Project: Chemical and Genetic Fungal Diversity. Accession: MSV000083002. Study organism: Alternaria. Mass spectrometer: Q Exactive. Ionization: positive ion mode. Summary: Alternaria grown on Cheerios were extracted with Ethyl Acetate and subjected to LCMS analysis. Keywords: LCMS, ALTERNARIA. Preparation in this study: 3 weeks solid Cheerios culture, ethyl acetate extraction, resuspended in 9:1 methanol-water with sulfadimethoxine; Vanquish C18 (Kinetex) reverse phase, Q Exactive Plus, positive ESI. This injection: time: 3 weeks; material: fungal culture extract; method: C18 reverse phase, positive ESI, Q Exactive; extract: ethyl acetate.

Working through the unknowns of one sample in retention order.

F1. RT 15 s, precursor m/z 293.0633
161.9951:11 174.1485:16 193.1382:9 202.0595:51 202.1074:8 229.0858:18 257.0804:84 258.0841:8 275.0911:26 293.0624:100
Not annotated.

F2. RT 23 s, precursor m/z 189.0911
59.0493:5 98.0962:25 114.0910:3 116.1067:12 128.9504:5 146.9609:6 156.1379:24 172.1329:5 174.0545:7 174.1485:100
Ion formula probably C12H13O2+. This scan alone may not settle the call. Much of the strong signal is not assigned to this ion.

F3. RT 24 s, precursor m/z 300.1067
85.0283:49[C4H5O2+] 118.0649:49[C8H8N+ loss of C5H10O7] 138.0548:100[C7H8NO2+ loss of C6H10O5] 144.0441:23[C9H6NO+ loss of C4H12O6] 150.0548:50[C8H8NO2+ loss of C5H10O5] 162.0547:78[C9H8NO2+ loss of C4H10O5] 180.0653:83[C9H10NO3+ loss of C4H8O4] 204.0654:31[C11H10NO3+ loss of C2H8O4] 246.0759:36[C13H12NO4+ loss of 3 H2O] 264.0859:28[C13H14NO5+ loss of 2 H2O]
[M+H]+ of C13H17NO7; a weak lead is N-(4-carboxyphenyl)hexopyranosylamine, O=C(O)c1ccc(NC2OC(CO)C(O)C(O)C2O)cc1 or something close to it. Estimated probability 0.67.
Possible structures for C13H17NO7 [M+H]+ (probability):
  0.11 N-(4-carboxyphenyl)hexopyranosylamine, O=C(O)c1ccc(NC2OC(CO)C(O)C(O)C2O)cc1
  0.05 O=C(O)c1cccc(NC2OC(CO)C(O)C(O)C2O)c1
  0.84 something else
